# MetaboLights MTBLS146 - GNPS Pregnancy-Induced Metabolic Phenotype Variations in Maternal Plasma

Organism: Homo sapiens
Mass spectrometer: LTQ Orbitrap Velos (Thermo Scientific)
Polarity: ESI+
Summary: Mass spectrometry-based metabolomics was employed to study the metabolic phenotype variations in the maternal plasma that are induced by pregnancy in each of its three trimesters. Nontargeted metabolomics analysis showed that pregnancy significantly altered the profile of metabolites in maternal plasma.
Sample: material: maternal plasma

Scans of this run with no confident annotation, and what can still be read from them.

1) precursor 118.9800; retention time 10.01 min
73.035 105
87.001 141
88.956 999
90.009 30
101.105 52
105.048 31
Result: Likely inorganic or metal-containing ion. A better scan would help confirm this. Estimated probability 0.78.

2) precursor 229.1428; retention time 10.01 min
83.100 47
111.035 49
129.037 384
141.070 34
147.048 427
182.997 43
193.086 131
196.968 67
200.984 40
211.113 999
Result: Ion formula probably C12H21O4+. A better scan would help confirm this. Some main peaks are unassigned, so the spectrum may be mixed.

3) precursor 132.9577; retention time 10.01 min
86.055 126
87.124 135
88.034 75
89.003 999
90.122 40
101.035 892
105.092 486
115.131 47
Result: Likely inorganic or metal-containing ion. A better scan would help confirm this. Estimated probability 0.78.

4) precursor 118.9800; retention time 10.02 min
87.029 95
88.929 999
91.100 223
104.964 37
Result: Likely inorganic or metal-containing ion. A better scan would help confirm this. Estimated probability 0.78.

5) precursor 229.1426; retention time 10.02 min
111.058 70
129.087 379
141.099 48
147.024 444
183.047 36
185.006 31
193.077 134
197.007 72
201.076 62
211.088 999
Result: Ion formula probably C12H21O4+. A better scan would help confirm this. Some main peaks are unassigned, so the spectrum may be mixed.

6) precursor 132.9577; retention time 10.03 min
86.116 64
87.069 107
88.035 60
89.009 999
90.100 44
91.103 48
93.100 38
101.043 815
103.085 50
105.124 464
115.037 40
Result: Likely inorganic or metal-containing ion. A better scan would help confirm this. Estimated probability 0.78.

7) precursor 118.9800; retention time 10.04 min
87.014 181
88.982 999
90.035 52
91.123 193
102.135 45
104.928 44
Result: Likely inorganic or metal-containing ion. A better scan would help confirm this. Estimated probability 0.78.

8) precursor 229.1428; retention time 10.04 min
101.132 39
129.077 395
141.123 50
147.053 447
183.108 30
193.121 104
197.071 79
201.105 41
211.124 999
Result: Ion formula probably C12H21O4+. A better scan would help confirm this. Some main peaks are unassigned, so the spectrum may be mixed.

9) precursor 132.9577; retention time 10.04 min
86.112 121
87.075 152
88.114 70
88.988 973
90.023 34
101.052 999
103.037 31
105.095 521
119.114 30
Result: Likely inorganic or metal-containing ion. A better scan would help confirm this. Estimated probability 0.70.

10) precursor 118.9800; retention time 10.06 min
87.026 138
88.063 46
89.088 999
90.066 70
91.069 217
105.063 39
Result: Likely inorganic or metal-containing ion. A better scan would help confirm this. Estimated probability 0.78.

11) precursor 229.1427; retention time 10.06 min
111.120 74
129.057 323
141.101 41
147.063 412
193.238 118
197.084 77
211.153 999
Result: Ion formula C12H21O4+; adduct and structure open. A better scan would help confirm this. Some main peaks are unassigned, so the spectrum may be mixed.

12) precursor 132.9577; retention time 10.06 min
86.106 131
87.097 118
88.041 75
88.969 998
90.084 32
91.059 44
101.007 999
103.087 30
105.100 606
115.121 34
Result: Likely inorganic or metal-containing ion. A better scan would help confirm this. Estimated probability 0.73.

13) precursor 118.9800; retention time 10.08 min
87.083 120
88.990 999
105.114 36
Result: Likely inorganic or metal-containing ion. A better scan would help confirm this. Estimated probability 0.78.

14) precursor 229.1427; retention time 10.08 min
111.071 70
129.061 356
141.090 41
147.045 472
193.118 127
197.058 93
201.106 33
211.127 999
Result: Ion formula probably C12H21O4+. A better scan would help confirm this. Some main peaks are unassigned, so the spectrum may be mixed.

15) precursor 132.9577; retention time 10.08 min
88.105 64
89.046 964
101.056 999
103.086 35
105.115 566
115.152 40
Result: Likely inorganic or metal-containing ion. A better scan would help confirm this. Estimated probability 0.71.
